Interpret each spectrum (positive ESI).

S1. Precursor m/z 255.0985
dominant (70-100%)	120.0814 [C8H10N+],164.0696 [C9H10NO2+]
minor (10-30%)	118.0731,128.0652,129.0678,144.0823,145.0633,146.0580,146.0902,165.0720,190.0869,191.0807 [C10H11N2O2+]
trace (0-10%)	103.0548 [C8H7+],105.0705 [C8H9+],126.0574,128.0883,136.0708,148.0736,173.0782,175.1320,192.1006,235.9938
Assignment: Best ion formula, uncertain: C11H15N2O5+. This scan alone may not settle the call. It comes off at 57 s.

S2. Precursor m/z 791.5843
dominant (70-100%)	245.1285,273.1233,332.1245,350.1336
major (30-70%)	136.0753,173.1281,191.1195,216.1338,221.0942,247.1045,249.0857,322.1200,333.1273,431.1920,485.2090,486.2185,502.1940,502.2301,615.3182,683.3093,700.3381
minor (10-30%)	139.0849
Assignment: Low-mass fragments fit 173.1281 C8H17N2O2+, 136.0753 C8H10NO+. Often a marker: 136.0753 (tyrosine immonium); isomers are possible. It comes off at 187 s.

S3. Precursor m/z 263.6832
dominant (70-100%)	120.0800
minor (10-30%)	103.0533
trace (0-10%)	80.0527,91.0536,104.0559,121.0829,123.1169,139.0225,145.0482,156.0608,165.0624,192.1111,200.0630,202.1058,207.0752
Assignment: No annotation. It comes off at 191 s.

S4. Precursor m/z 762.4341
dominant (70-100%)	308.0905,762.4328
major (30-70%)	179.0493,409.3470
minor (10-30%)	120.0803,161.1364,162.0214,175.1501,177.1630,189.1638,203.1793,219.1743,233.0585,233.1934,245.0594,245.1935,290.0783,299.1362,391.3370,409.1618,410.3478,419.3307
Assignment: Low-mass fragments fit 120.0803 C8H10N+. It comes off at 328 s.

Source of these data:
Species: Mus musculus
MS platform: impact
Run details: material: caecum tissue; method: C18 RP-UHPLC, Bruker Maxis Impact, positive ESI; extract: methanol-water (1:1); health: healthy
Study: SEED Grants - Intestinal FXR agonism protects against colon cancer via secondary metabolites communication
Keywords: SEED Grants, Mouse, GNPS, Metabolomics
